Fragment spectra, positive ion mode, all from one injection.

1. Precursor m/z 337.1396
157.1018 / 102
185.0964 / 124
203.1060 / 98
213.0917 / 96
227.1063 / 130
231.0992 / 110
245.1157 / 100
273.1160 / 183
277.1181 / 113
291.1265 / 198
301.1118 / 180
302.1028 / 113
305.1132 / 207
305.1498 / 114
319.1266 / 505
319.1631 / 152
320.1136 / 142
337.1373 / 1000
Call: Precursor loses NH3 to 320.1136, CH4O to 305.1132, H2O + NH3 to 302.1028, C2H4O2 to 277.1181. Elutes at 223 s.

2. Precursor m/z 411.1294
201.0913 / 251 C13H13O2+
215.1080 / 246 C14H15O2+
227.1063 / 245 C15H15O2+
229.1225 / 237 C15H17O2+
241.0866 / 249 C15H13O3+
269.1141 / 1000
287.0920 / 301 C16H15O5+
301.1074 / 359 C17H17O5+
319.1180 / 234 C17H19O6+ (loss of C2H4O4)
329.1060 / 387
329.1354 / 394
347.1143 / 560 C18H19O7+ (loss of CH2O2 + H2O)
365.1246 / 286 C18H21O8+ (loss of CH2O2)
375.1042 / 543
375.1511 / 399
393.1158 / 648
393.1704 / 396
411.1304 / 690 precursor
Call: Likely formula C19H22O10 ([M+H]+, ion C19H23O10+). Elutes at 223 s.

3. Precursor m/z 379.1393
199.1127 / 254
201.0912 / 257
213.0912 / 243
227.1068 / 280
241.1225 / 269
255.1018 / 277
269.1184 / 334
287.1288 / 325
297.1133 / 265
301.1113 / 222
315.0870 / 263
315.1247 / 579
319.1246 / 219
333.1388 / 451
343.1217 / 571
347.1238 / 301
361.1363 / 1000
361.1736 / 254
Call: Unknown. Elutes at 223 s.

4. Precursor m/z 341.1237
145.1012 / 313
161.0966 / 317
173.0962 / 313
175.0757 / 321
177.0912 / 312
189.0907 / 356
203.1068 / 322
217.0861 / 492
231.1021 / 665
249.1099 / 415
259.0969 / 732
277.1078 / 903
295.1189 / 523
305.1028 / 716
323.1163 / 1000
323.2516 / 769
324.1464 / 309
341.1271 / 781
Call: Precursor loses 2 H2O to 305.1028, CH2O2 to 295.1189, CH2O2 + H2O to 277.1078. By mass alone: 145.1012 C11H13+. Elutes at 224 s.

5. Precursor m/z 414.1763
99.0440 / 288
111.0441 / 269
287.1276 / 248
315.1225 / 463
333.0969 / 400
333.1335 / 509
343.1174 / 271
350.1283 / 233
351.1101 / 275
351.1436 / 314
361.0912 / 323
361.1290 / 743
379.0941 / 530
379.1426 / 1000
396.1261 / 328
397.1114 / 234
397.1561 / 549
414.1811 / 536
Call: By mass alone: 111.0441 C6H7O2+, 99.0440 C5H7O2+. Elutes at 225 s.

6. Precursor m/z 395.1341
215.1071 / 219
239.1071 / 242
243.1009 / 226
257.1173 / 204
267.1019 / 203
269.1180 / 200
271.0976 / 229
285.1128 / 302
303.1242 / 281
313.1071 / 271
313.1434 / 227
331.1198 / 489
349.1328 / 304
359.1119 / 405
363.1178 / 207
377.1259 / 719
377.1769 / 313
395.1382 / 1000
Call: Unassigned. Elutes at 227 s.

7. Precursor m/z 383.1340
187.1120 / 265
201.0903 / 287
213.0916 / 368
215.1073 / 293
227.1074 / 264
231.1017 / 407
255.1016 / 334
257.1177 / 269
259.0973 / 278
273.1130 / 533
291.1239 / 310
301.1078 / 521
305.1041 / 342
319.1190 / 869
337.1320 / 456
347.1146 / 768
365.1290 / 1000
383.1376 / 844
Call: Precursor loses CH2O2 + H2O to 319.1190. Elutes at 228 s.

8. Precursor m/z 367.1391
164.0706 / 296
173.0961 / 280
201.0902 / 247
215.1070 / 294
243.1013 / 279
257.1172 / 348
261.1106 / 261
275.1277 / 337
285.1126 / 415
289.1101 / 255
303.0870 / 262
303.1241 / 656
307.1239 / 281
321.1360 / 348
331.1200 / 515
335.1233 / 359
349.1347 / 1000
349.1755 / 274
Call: Precursor loses CH2O2 + H2O to 303.1241. Elutes at 228 s.

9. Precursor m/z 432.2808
87.0443 / 53 C4H7O2+
89.0599 / 1000 C4H9O2+ from *CCOCCO
131.0706 / 21
133.0862 / 736 C6H13O3+ from *CCOCCOCCO
177.1125 / 210 C8H17O4+ from *CCOCCOCCOCCO
221.1389 / 34
327.2021 / 27
371.2281 / 23
415.2545 / 242 C18H39O10+ (loss of NH3)
Call: Likely Nonaethylene glycol, OCCOCCOCCOCCOCCOCCOCCOCCOCCO (C18H38O10, [M+NH4]+). Class: Organooxygen compounds. Elutes at 229 s.
Ranked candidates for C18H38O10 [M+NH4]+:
Nonaethylene glycol, OCCOCCOCCOCCOCCOCCOCCOCCOCCO 0.88
not listed 0.12

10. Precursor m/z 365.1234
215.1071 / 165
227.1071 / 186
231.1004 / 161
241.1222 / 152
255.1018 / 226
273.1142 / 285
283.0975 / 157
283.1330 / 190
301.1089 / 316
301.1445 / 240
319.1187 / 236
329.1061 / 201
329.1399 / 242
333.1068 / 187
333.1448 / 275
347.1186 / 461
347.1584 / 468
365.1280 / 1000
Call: Precursor loses CH2O2 to 319.1187. Elutes at 231 s.

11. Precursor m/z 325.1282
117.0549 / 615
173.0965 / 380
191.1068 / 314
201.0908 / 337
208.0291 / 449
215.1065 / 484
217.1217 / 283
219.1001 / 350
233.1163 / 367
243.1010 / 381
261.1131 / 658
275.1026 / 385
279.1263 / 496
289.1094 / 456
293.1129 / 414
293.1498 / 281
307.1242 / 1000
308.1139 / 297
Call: Precursor loses CH2O2 + H2O to 261.1131. By mass alone: 117.0549 C5H9O3+. Elutes at 231 s.

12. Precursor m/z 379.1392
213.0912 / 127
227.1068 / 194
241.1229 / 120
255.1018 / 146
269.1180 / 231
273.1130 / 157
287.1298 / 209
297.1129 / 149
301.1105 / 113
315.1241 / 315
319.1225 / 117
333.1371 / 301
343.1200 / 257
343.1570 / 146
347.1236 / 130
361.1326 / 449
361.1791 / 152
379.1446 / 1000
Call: Precursor loses CH2O2 + H2O to 315.1241. Elutes at 233 s.

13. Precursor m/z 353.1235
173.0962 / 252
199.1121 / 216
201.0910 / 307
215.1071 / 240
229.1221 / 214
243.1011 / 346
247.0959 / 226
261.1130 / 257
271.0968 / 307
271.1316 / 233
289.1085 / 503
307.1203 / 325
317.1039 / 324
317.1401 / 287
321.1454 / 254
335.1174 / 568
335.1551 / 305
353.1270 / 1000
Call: Precursor loses CH2O2 + H2O to 289.1085. Elutes at 234 s.

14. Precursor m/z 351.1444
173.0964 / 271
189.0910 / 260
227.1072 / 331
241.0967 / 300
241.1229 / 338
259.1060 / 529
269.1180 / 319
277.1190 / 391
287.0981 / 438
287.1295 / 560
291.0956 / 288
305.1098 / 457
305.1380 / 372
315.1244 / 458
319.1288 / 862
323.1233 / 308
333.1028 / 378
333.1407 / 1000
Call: Precursor loses 2 H2O to 315.1244, CH2O2 to 305.1380, CH2O2 + H2O to 287.1295, C6H10O5 to 189.0910. Elutes at 234 s.

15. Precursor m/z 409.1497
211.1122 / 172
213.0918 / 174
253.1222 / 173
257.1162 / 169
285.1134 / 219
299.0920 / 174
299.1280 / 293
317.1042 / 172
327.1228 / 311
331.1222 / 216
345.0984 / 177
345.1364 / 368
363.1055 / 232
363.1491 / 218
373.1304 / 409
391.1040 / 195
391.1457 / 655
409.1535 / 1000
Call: No annotation. Elutes at 235 s.

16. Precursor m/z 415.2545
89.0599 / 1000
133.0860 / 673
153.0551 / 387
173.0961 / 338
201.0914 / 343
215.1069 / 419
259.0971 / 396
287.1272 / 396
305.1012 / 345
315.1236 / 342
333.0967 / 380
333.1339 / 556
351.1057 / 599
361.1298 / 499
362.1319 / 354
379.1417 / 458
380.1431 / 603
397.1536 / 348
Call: Tentatively Nonaethylene glycol, OCCOCCOCCOCCOCCOCCOCCOCCOCCO (C18H38O10, [M+H]+). Some main peaks are unassigned, so the spectrum may be mixed. Elutes at 236 s.

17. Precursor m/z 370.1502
261.1129 / 331 C15H17O4+
271.1346 / 307
289.1070 / 500 C16H17O5+ (loss of CH7NO3)
289.1431 / 346
292.1191 / 306 C15H18NO5+ (loss of C2H6O3)
306.1362 / 447
307.1178 / 605 C16H19O6+ (loss of CH5NO2)
317.1019 / 548 C17H17O6+ (loss of 2 H2O + NH3)
317.1388 / 489
334.1317 / 429
335.1127 / 953 C17H19O7+ (loss of H2O + NH3)
335.1497 / 631
338.1253 / 305 C16H20NO7+ (loss of CH4O)
352.1038 / 323
352.1405 / 949 C17H22NO7+ (loss of H2O)
353.1216 / 688
353.1667 / 371
370.1517 / 1000 precursor
Call: Ion formula C17H24NO8+; adduct and structure open. This scan alone may not settle the call. Elutes at 237 s.

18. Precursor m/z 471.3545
96.0807 / 43 C6H10N+
100.1121 / 27 C6H14N+
114.0915 / 161 C6H12NO+ from *C(=O)CCCCCN
132.1021 / 24 C6H14NO2+ from *NCCCCCC(=O)O
209.1655 / 81 C12H21N2O+
210.1492 / 21 C12H20NO2+
227.1758 / 96 C12H23N2O2+ from *C(=O)CCCCCNC(=O)CCCCCN
228.1599 / 149 C12H22NO3+ from *CCCCCC(=O)NCCCCCC(=O)O
245.1860 / 76 C12H25N2O3+ from *NCCCCCC(=O)NCCCCCC(=O)O
283.0964 / 18
322.2491 / 43 C18H32N3O2+
340.2594 / 49 C18H34N3O3+ from *C(=O)CCCCCNC(=O)CCCCCNC(=O)CCCCCN
341.2442 / 78 C18H33N2O4+ from *CCCCCC(=O)NCCCCCC(=O)NCCCCCC(=O)O
358.2706 / 132 C18H36N3O4+ from *NCCCCCC(=O)NCCCCCC(=O)NCCCCCC(=O)O
435.3344 / 19 C24H43N4O3+ (loss of 2 H2O)
453.3434 / 81 C24H45N4O4+ (loss of H2O)
454.3277 / 35 C24H44N3O5+ (loss of NH3)
471.3548 / 1000 precursor
Call: Likely NCCCCCC(=O)NCCCCCC(=O)NCCCCCC(=O)NCCCCCC(=O)O (C24H46N4O5, [M+H]+). Elutes at 238 s.
Ranked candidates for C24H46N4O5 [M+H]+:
NCCCCCC(=O)NCCCCCC(=O)NCCCCCC(=O)NCCCCCC(=O)O 0.76
not listed 0.24

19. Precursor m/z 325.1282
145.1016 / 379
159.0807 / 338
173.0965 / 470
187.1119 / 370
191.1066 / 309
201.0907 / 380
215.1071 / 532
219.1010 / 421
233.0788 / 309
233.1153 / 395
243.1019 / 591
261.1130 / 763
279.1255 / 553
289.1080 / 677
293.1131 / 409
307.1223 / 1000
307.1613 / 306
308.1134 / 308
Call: Precursor loses 2 H2O to 289.1080, CH2O2 + H2O to 261.1130. By mass alone: 145.1016 C11H13+. Elutes at 240 s.

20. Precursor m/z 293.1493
96.0447 / 34 C5H6NO+
114.0919 / 33 C6H12NO+
122.0604 / 85 C7H8NO+
124.0759 / 280 C7H10NO+
136.0761 / 31 C8H10NO+
159.1168 / 31 C12H15+
163.1118 / 31 C11H15O+
187.1116 / 46 C13H15O+
201.0910 / 45 C13H13O2+ (loss of C2H8N2O2)
230.1176 / 41 C14H16NO2+ (loss of CH5NO2)
247.0940 / 39
247.1415 / 39
248.1284 / 69 C14H18NO3+ (loss of CH3NO)
261.1238 / 59 C14H17N2O3+ (loss of CH4O)
275.1006 / 47
275.1378 / 115
276.1228 / 51 C15H18NO4+ (loss of NH3)
293.1494 / 1000 precursor
Call: Likely formula C15H20N2O4 ([M+H]+, ion C15H21N2O4+). Elutes at 242 s.

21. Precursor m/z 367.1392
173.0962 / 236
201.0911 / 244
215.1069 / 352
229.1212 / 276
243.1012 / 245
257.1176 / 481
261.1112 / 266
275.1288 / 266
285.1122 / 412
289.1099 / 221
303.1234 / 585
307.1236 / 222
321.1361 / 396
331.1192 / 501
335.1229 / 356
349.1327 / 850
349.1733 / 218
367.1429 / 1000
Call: Precursor loses 2 H2O to 331.1192, CH2O2 + H2O to 303.1234. Elutes at 244 s.

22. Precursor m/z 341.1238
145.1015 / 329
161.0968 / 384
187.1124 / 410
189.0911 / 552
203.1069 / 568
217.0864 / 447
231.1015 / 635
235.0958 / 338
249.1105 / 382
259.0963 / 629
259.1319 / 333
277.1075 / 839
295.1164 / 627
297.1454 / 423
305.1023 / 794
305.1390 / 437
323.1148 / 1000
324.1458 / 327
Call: Precursor loses 2 H2O to 305.1023, CH2O2 + H2O to 277.1075. By mass alone: 145.1015 C11H13+. Elutes at 248 s.

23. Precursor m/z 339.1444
173.0964 / 225 C12H13O+
187.1123 / 239 C13H15O+
201.0907 / 260 C13H13O2+
215.1063 / 322 C14H15O2+
229.1223 / 295 C15H17O2+
251.1398 / 858
257.1178 / 311 C16H17O3+ (loss of CH6O4)
275.0934 / 283
275.1288 / 459 C16H19O4+ (loss of CH2O2 + H2O)
279.1263 / 237
293.1044 / 245
293.1407 / 273
303.1237 / 395 C17H19O5+ (loss of 2 H2O)
307.1284 / 292
309.1441 / 229
321.0992 / 303
321.1385 / 610
324.1682 / 1000
Call: Likely formula C17H22O7 ([M+H]+, ion C17H23O7+). Elutes at 249 s.

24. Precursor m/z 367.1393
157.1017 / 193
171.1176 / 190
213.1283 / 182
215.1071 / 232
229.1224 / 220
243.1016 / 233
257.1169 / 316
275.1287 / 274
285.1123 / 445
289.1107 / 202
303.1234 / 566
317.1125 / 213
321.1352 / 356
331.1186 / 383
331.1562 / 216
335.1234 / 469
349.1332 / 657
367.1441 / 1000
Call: Precursor loses 2 H2O to 331.1186, CH2O2 to 321.1352, CH2O2 + H2O to 303.1234. By mass alone: 171.1176 C13H15+, 157.1017 C12H13+. Elutes at 249 s.

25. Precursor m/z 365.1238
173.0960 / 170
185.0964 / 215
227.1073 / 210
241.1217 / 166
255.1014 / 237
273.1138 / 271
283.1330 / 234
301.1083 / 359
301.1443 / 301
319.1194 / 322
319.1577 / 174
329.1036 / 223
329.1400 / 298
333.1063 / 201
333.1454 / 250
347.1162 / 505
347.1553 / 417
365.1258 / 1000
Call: Ion formula probably C18H21O8+. Elutes at 251 s.

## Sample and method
Source given for the study: environmental samples
Mass spectrometer: Q-Exactive
Preparation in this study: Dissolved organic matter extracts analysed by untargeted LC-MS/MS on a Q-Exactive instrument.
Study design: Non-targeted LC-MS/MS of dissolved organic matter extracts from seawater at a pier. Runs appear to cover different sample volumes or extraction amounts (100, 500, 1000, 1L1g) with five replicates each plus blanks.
Run details: method: Q-Exactive LC-MS/MS; material: seawater dissolved organic matter extract
Data set: DOM Scripps Pier - 02162016
Repository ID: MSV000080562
